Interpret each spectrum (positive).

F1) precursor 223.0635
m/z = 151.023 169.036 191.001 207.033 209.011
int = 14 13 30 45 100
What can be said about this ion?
Likely metal adduct ion. Estimated probability 0.72. Retention 5.4 min.

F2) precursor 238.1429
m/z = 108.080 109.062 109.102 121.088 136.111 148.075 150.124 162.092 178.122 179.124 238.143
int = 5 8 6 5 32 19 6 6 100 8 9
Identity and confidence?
Ion C13H20NO3+, likely [M+H]+ of C13H19NO3; structure open. Estimated probability 0.85. Retention 5.5 min.
Peak formulas, by exact mass: 108.080 = C7H10N+ | 109.102 = C8H13+ | 136.111 = C9H14N+ | 148.075 = C9H10NO+ loss of C4H10O2 | 162.092 = C10H12NO+ loss of C3H8O2 | 178.122 = C11H16NO+ loss of C2H4O2 | 238.143 = C13H20NO3+ (precursor)

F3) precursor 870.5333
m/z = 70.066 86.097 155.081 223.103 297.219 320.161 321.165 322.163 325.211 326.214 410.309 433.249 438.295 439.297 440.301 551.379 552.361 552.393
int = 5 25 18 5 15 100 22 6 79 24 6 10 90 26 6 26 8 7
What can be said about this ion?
Ion formula probably C45H72N7O10+. Estimated probability 0.64. Retention 6.7 min.
Peak formulas, by exact mass: 70.066 = C4H8N+ | 86.097 = C5H12N+ | 155.081 = C7H11N2O2+ | 223.103 = C6H15N4O5+

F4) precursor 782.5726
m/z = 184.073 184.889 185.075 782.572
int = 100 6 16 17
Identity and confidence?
Ion C44H81NO8P+, likely [M+H]+ of C44H80NO8P; structure open. Class: Glycerophospholipids. Estimated probability 0.82. Retention 10.4 min.
Peak formulas, by exact mass: 184.073 = C5H15NO4P+ | 782.572 = C44H81NO8P+ (precursor)

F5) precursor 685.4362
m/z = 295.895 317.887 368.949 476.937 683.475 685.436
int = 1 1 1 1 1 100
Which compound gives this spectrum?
The ion is C42H63NaO4P+. Another ion of the same compound would help confirm this. Retention 11.8 min.

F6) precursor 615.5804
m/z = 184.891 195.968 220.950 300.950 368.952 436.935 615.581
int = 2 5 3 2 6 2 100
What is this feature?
Ion formula probably C38H76N2NaO2+. This scan alone may not settle the call. Retention 11.9 min.

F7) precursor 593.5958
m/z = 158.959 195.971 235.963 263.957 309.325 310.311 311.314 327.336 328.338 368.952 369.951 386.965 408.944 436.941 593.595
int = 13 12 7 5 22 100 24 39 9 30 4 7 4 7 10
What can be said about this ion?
Likely CCCCCCCCCCCCCCCCCC(=O)NCCNC(=O)CCCCCCCCCCCCCCCCC or a close isomer (C38H76N2O2, [M+H]+). Class: Fatty Acyls. Estimated probability 0.74. Retention 11.9 min.
Peak formulas, by exact mass: 309.325 = C20H41N2+ | 310.311 = C20H40NO+ | 327.336 = C20H43N2O+ | 593.595 = C38H77N2O2+ (precursor)
Ranked candidates for C38H76N2O2 [M+H]+: CCCCCCCCCCCCCCCCCC(=O)NCCNC(=O)CCCCCCCCCCCCCCCCC, p=74% | not listed, p=26%

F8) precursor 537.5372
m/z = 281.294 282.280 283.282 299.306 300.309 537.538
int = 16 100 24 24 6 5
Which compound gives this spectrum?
[M+H]+ of C34H68N2O2; a weak lead is N-[2-(hexadecanoylamino)ethyl]hexadecanamide, CCCCCCCCCCCCCCCC(=O)NCCNC(=O)CCCCCCCCCCCCCCC or something close to it. Class: Fatty Acyls. Estimated probability 0.68. Retention 12.0 min.
Peak formulas, by exact mass: 281.294 = C18H37N2+ | 282.280 = C18H36NO+ | 299.306 = C18H39N2O+ | 537.538 = C34H69N2O2+ (precursor)
Ranked candidates for C34H68N2O2 [M+H]+: N-[2-(hexadecanoylamino)ethyl]hexadecanamide, CCCCCCCCCCCCCCCC(=O)NCCNC(=O)CCCCCCCCCCCCCCC, p=68% | not listed, p=32%

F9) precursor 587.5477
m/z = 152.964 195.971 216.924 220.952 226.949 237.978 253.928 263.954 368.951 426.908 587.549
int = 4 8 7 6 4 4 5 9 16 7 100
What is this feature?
Likely inorganic or metal-containing ion. Estimated probability 0.80. Retention 13.1 min.

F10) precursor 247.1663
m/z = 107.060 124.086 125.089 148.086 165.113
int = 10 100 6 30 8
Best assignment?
Ion formula probably C12H19N6+. Estimated probability 0.74. Retention 13.1 min.
Peak formulas, by exact mass: 107.060 = C6H7N2+ | 124.086 = C6H10N3+ | 148.086 = C8H10N3+ loss of C4H9N3 | 165.113 = C8H13N4+ loss of C4H6N2

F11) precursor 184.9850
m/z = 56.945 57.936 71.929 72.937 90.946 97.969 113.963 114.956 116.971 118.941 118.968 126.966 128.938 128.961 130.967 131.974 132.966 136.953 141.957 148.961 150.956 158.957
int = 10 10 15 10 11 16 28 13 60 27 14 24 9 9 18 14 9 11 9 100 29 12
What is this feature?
Likely inorganic or metal-containing ion. Estimated probability 0.80. Retention 13.3 min.

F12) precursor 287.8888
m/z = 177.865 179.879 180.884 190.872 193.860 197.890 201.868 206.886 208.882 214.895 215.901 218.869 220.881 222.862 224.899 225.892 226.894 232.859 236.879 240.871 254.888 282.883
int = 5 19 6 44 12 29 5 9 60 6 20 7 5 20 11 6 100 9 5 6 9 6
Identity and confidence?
Likely inorganic or metal-containing ion. Estimated probability 0.80. Retention 13.3 min.

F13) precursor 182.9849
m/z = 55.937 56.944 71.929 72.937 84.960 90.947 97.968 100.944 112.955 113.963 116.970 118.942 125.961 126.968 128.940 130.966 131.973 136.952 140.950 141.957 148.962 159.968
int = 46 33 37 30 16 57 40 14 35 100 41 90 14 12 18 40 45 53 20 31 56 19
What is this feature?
Likely inorganic or metal-containing ion. Estimated probability 0.80. Retention 13.4 min.

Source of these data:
Sample origin: Coffea arabica
MS platform: maXis
Caffeine: caffeinated
Latitude and longitude as deposited: 32.87 N, 117.23 W
Extract: ethanol-water (19:1)
Method: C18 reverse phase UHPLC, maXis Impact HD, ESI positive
Material: solid coffee (ground or whole beans)
Data set: Sytem wide MS class 2018 Food group 3 coffee
